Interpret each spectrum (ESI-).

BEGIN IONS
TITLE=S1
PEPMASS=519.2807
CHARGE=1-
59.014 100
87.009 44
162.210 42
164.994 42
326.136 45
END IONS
Ion formula probably C25H43O11-. A better scan would help confirm this. The spectrum may be mixed. RT 14.4 min. Collision energy 30.
Peak formulas, by exact mass: 59.014 = C2H3O2-; 87.009 = C3H3O3-

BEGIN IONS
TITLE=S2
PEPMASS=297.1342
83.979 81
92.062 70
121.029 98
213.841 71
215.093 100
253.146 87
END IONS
Ion formula probably C15H21O6-. A better scan would help confirm this. The spectrum may be mixed. RT 14.4 min. Collision energy 30.

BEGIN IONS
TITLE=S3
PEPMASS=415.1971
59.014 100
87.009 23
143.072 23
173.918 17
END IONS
Ion formula probably C20H31O9-. The spectrum may be mixed. RT 14.5 min. Collision energy 30.
Peak formulas, by exact mass: 59.014 = C2H3O2-; 87.009 = C3H3O3-; 143.072 = C7H11O3-

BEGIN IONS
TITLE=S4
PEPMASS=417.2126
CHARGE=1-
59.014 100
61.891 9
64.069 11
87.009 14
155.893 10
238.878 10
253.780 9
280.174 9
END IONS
Composition C20H33O9-; not identified further. A better scan would help confirm this. The spectrum may be mixed. RT 14.5 min. Collision energy 30.
Peak formulas, by exact mass: 59.014 = C2H3O2-; 87.009 = C3H3O3-

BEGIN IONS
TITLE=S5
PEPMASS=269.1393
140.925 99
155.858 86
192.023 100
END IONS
Ion formula probably C14H21O5-. A better scan would help confirm this. The spectrum may be mixed. RT 14.4 min. Collision energy 30.

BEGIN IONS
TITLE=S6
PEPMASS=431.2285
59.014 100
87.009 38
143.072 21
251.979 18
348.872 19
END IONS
Composition C21H35O9-; not identified further. A better scan would help confirm this. RT 14.5 min. Collision energy 30.
Peak formulas, by exact mass: 59.014 = C2H3O2-; 87.009 = C3H3O3-; 143.072 = C7H11O3-

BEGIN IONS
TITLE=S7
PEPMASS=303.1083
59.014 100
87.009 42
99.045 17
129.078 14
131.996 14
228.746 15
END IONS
Ion formula probably C13H19O8-. The spectrum may be mixed. RT 14.5 min. Collision energy 30.
Peak formulas, by exact mass: 59.014 = C2H3O2-; 87.009 = C3H3O3-; 99.045 = C5H7O2-

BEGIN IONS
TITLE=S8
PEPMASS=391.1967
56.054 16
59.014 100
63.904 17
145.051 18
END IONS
Composition C18H31O9-; not identified further. A better scan would help confirm this. RT 14.5 min. Collision energy 30.
Peak formulas, by exact mass: 59.014 = C2H3O2-; 145.051 = C6H9O4-

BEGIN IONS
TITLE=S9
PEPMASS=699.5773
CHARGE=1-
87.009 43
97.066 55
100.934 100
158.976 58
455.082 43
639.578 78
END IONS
Likely inorganic or metal-containing ion. RT 14.4 min. Collision energy 30.

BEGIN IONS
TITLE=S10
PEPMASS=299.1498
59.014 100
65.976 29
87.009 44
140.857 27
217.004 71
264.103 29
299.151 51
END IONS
Ion formula probably C15H23O6-. A better scan would help confirm this. The spectrum may be mixed. RT 14.5 min. Collision energy 30.

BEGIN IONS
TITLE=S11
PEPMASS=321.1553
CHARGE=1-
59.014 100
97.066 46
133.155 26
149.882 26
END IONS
Ion formula probably C14H25O8-. RT 14.4 min. Collision energy 30.
Peak formulas, by exact mass: 59.014 = C2H3O2-; 97.066 = C6H9O-

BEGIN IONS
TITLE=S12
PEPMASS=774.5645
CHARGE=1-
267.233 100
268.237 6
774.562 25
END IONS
Ion formula probably C42H81NO9P-. RT 14.4 min. Collision energy 30.
Peak formulas, by exact mass: 267.233 = C17H31O2-; 774.562 = C42H81NO9P- precursor

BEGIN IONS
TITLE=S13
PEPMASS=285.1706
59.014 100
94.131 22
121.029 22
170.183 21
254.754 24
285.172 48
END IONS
Ion formula probably C15H25O5-. The spectrum may be mixed. RT 14.5 min. Collision energy 30.
Peak formulas, by exact mass: 59.014 = C2H3O2-; 121.029 = C7H5O2-; 285.172 = C15H25O5- precursor

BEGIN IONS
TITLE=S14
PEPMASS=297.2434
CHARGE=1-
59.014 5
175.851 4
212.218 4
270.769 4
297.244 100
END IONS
Ion formula probably C18H33O3-. The spectrum may be mixed. RT 14.5 min. Collision energy 30.

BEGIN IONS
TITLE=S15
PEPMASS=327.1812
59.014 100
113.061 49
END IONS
Ion formula probably C17H27O6-. The spectrum may be mixed. RT 14.4 min. Collision energy 30.
Peak formulas, by exact mass: 59.014 = C2H3O2-; 113.061 = C6H9O2-

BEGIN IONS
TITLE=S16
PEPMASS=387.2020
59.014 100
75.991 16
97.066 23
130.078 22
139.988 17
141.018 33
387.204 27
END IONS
Composition C19H31O8-; not identified further. A better scan would help confirm this. The spectrum may be mixed. RT 14.4 min. Collision energy 30.
Peak formulas, by exact mass: 59.014 = C2H3O2-; 97.066 = C6H9O-; 130.078 = C10H10-•; 387.204 = C19H31O8- precursor

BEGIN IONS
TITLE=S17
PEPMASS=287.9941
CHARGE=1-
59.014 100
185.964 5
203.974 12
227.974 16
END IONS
Neutral losses: C2H4O2 to 227.974. Ranked ion formulas (unconfirmed): C6H11NO8PS-, score 0.09. RT 14.4 min. Collision energy 30.

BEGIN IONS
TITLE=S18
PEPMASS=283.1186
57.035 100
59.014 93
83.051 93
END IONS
Ion formula probably C14H19O6-. A better scan would help confirm this. The spectrum may be mixed. RT 14.5 min. Collision energy 30.
Peak formulas, by exact mass: 57.035 = C3H5O-; 59.014 = C2H3O2-; 83.051 = C5H7O-

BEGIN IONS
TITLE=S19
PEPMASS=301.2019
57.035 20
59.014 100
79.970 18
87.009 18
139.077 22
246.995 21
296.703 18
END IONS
Ion formula probably C16H29O5-. The spectrum may be mixed. RT 14.4 min. Collision energy 30.
Peak formulas, by exact mass: 57.035 = C3H5O-; 59.014 = C2H3O2-; 87.009 = C3H3O3-; 139.077 = C8H11O2-

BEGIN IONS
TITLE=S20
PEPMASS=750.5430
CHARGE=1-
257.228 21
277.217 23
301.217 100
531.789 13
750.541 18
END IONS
C43H77NO7P-; most likely C43H78NO7P as [M-H]-. No structure assigned. Class: Glycerophospholipids. RT 14.4 min. Collision energy 30.
Peak formulas, by exact mass: 257.228 = C19H29-; 277.217 = C18H29O2-; 301.217 = C20H29O2-; 750.541 = C43H77NO7P- precursor

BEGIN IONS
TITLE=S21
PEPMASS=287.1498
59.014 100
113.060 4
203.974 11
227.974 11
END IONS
Ion formula probably C14H23O6-. The spectrum may be mixed. RT 14.4 min. Collision energy 30.
Peak formulas, by exact mass: 59.014 = C2H3O2-; 113.060 = C6H9O2-

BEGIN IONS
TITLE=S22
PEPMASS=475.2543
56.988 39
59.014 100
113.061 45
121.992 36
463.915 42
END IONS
Composition C23H39O10-; not identified further. A better scan would help confirm this. RT 14.4 min. Collision energy 30.
Peak formulas, by exact mass: 59.014 = C2H3O2-; 113.061 = C6H9O2-

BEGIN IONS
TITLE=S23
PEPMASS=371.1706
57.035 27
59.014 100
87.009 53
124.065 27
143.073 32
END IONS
Ion formula probably C18H27O8-. A better scan would help confirm this. The spectrum may be mixed. RT 14.4 min. Collision energy 30.
Peak formulas, by exact mass: 57.035 = C3H5O-; 59.014 = C2H3O2-; 87.009 = C3H3O3-

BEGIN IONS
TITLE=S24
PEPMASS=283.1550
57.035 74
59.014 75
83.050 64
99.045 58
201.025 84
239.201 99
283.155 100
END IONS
Ion formula probably C15H23O5-. The spectrum may be mixed. RT 14.4 min. Collision energy 30.
Peak formulas, by exact mass: 57.035 = C3H5O-; 59.014 = C2H3O2-; 83.050 = C5H7O-; 99.045 = C5H7O2-; 283.155 = C15H23O5- precursor

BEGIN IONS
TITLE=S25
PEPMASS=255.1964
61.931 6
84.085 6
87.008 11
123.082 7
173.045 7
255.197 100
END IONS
Ion formula probably C15H27O3-. The spectrum may be mixed. RT 14.5 min. Collision energy 30.

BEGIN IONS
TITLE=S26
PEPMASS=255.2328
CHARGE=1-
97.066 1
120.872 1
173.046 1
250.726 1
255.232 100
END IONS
Ion formula probably C16H31O2-. Possibly formed in the source. RT 14.4 min. Collision energy 30.

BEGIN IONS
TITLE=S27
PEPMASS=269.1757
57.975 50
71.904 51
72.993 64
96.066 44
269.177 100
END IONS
Ion formula probably C15H25O4-. The spectrum may be mixed. RT 14.5 min. Collision energy 30.

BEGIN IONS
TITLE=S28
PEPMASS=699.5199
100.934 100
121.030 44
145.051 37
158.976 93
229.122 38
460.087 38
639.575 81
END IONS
Ion formula probably C43H71O7-. A better scan would help confirm this. Some main peaks are unassigned, so the spectrum may be mixed. RT 14.5 min. Collision energy 30.

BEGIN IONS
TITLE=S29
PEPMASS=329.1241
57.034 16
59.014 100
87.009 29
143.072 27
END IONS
Composition C15H21O8-; not identified further. A better scan would help confirm this. The spectrum may be mixed. RT 14.5 min. Collision energy 30.
Peak formulas, by exact mass: 57.034 = C3H5O-; 59.014 = C2H3O2-; 87.009 = C3H3O3-; 143.072 = C7H11O3-

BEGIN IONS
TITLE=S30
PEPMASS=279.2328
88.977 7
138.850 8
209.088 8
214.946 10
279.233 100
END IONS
Ion formula probably C18H31O2-. A better scan would help confirm this. RT 14.5 min. Collision energy 30.

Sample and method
Species: Caenorhabditis elegans
Acquired on: Thermo Orbitrap ID-X Tribrid
Study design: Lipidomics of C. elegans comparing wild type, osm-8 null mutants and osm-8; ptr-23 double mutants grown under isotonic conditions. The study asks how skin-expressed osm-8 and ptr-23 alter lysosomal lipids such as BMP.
Genotype: osm-8(dr170) mutant
Method: negative mode lipidomics, C18
Material: whole worms (day 1 adults)
Time: day 1 adult
Medium: NGM plates with OP50, 51 mM NaCl
Project: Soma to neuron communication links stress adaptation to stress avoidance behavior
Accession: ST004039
